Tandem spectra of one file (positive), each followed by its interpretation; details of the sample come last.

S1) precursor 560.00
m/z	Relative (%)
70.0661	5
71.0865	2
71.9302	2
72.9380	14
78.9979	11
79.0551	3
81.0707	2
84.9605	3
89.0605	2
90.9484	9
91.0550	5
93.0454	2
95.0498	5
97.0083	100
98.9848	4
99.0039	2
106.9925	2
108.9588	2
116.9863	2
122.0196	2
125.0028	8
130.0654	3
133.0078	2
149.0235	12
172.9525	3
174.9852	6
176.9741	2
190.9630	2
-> Reads as inorganic or metal-containing ion. This scan alone may not settle the call. Confidence 0.78. Retention 16.1 min.

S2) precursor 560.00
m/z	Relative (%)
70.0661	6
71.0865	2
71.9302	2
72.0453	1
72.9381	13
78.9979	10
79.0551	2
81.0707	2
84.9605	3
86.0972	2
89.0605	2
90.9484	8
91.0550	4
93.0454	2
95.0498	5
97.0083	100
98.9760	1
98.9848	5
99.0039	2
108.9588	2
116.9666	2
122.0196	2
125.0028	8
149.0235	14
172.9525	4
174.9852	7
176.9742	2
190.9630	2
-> Reads as inorganic or metal-containing ion. This scan alone may not settle the call. Confidence 0.78. Retention 16.1 min.

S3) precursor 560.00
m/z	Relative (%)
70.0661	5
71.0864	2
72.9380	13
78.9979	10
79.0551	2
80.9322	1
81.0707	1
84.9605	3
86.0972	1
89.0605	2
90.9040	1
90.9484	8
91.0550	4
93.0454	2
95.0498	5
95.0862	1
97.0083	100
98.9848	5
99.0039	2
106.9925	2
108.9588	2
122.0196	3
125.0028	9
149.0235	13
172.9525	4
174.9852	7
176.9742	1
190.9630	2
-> Reads as inorganic or metal-containing ion. This scan alone may not settle the call. Confidence 0.78. Retention 16.1 min.

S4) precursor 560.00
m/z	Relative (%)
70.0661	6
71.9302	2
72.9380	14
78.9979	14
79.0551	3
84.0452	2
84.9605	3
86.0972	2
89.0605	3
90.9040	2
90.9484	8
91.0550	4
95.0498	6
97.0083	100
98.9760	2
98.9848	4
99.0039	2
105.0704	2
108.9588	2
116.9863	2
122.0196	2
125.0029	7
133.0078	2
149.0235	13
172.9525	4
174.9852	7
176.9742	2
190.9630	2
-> Reads as inorganic or metal-containing ion. This scan alone may not settle the call. Confidence 0.78. Retention 16.2 min.

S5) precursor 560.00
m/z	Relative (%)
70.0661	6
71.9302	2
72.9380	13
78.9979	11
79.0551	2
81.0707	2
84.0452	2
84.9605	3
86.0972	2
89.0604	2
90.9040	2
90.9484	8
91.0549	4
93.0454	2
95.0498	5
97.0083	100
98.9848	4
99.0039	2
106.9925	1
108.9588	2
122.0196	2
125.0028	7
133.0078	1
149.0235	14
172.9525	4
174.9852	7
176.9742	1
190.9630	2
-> Reads as inorganic or metal-containing ion. This scan alone may not settle the call. Confidence 0.78. Retention 16.2 min.

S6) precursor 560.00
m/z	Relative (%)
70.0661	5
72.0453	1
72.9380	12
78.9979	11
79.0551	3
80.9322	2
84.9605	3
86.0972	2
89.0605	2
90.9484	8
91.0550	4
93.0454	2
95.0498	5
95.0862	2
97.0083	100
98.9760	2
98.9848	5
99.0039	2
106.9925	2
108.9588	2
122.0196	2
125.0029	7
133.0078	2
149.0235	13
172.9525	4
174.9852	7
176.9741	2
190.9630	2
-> Reads as inorganic or metal-containing ion. This scan alone may not settle the call. Confidence 0.78. Retention 16.2 min.

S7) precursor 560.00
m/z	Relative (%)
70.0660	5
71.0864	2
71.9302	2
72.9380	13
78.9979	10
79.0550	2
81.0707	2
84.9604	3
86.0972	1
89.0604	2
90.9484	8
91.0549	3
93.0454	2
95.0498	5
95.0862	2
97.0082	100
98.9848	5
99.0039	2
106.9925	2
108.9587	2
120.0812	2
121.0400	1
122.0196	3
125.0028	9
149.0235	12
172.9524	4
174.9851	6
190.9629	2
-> Reads as inorganic or metal-containing ion. This scan alone may not settle the call. Confidence 0.78. Retention 16.2 min.

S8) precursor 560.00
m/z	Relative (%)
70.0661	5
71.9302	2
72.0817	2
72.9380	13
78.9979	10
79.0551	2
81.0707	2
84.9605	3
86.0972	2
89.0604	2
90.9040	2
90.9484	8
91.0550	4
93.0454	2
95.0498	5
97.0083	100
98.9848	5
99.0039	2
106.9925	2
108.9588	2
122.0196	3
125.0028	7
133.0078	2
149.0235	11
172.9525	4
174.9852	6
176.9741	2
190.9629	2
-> Reads as inorganic or metal-containing ion. This scan alone may not settle the call. Confidence 0.78. Retention 16.3 min.

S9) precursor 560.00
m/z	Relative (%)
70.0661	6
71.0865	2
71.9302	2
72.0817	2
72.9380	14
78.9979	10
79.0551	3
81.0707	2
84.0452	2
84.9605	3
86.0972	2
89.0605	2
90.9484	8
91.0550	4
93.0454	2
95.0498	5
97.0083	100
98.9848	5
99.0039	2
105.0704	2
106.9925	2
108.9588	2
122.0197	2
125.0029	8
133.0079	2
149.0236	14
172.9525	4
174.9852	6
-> Reads as inorganic or metal-containing ion. This scan alone may not settle the call. Confidence 0.78. Retention 16.3 min.

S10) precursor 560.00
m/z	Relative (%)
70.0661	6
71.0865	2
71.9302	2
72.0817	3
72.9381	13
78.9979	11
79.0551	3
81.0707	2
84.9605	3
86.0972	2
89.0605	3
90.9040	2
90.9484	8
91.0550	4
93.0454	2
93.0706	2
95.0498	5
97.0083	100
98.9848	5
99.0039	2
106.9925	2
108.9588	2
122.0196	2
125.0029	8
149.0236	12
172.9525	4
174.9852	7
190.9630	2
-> Reads as inorganic or metal-containing ion. This scan alone may not settle the call. Confidence 0.78. Retention 16.3 min.

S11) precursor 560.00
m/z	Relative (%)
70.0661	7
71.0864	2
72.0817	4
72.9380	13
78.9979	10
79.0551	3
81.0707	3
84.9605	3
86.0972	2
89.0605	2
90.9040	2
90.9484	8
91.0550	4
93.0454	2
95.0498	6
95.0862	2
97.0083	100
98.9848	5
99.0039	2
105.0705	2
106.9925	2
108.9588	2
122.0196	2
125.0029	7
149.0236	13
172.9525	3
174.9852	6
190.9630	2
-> Reads as inorganic or metal-containing ion. This scan alone may not settle the call. Confidence 0.78. Retention 16.3 min.

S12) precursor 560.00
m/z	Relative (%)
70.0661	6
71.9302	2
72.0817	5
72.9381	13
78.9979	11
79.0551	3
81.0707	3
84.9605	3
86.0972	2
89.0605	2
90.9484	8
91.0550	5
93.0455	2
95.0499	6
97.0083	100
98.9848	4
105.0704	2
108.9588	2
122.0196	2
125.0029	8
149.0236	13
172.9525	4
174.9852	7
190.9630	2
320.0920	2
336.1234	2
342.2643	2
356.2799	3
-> Reads as inorganic or metal-containing ion. This scan alone may not settle the call. Confidence 0.78. Retention 16.3 min.

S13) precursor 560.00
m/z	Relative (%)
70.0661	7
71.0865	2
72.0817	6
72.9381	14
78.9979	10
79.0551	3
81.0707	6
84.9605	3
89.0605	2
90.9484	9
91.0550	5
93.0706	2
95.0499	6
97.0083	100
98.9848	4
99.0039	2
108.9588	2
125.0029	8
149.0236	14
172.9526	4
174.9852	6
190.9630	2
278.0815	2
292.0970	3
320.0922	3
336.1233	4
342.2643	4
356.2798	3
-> Reads as inorganic or metal-containing ion. This scan alone may not settle the call. Confidence 0.78. Retention 16.4 min.

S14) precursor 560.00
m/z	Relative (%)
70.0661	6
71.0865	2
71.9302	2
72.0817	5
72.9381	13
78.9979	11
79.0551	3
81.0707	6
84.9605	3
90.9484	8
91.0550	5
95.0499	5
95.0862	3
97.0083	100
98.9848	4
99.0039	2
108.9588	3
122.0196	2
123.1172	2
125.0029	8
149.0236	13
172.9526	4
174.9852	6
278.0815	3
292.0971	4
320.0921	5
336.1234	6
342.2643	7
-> Reads as inorganic or metal-containing ion. This scan alone may not settle the call. Confidence 0.78. Retention 16.4 min.

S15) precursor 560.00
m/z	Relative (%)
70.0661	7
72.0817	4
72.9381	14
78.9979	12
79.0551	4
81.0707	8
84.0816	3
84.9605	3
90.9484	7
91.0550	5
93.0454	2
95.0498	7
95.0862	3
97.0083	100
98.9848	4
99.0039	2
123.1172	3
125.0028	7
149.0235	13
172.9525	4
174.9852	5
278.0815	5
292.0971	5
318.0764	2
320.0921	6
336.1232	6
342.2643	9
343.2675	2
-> Reads as inorganic or metal-containing ion. This scan alone may not settle the call. Confidence 0.78. Retention 16.4 min.

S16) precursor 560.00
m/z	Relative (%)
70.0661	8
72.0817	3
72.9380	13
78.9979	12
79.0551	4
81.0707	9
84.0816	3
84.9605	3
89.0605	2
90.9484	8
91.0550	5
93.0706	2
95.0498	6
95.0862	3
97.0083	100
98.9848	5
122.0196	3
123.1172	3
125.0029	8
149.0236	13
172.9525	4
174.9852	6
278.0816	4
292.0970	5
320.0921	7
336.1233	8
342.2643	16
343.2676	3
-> Reads as inorganic or metal-containing ion. This scan alone may not settle the call. Confidence 0.78. Retention 16.4 min.

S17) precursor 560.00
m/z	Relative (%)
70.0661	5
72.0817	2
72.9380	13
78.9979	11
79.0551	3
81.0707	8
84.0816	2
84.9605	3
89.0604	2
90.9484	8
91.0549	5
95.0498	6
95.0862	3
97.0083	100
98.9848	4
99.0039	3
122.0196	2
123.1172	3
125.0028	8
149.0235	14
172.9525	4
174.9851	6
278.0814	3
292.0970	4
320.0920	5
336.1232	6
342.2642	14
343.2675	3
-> Reads as inorganic or metal-containing ion. This scan alone may not settle the call. Confidence 0.78. Retention 16.4 min.

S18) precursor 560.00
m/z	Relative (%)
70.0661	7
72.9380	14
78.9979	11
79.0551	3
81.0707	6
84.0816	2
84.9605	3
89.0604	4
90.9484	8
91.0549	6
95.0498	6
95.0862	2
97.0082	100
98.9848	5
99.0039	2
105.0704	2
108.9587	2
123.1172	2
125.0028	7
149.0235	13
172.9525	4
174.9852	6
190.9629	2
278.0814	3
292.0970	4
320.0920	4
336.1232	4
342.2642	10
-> Reads as inorganic or metal-containing ion. This scan alone may not settle the call. Confidence 0.78. Retention 16.5 min.

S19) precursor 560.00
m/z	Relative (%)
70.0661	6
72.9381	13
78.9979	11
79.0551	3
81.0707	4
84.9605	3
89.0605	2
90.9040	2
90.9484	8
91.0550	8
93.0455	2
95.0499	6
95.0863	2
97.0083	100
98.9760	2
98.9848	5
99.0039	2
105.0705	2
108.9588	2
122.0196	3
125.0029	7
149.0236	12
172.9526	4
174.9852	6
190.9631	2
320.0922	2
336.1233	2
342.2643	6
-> Reads as inorganic or metal-containing ion. This scan alone may not settle the call. Confidence 0.78. Retention 16.5 min.

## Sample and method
Mass spectrometer: Q Exactive
Material: sewage sludge
Study: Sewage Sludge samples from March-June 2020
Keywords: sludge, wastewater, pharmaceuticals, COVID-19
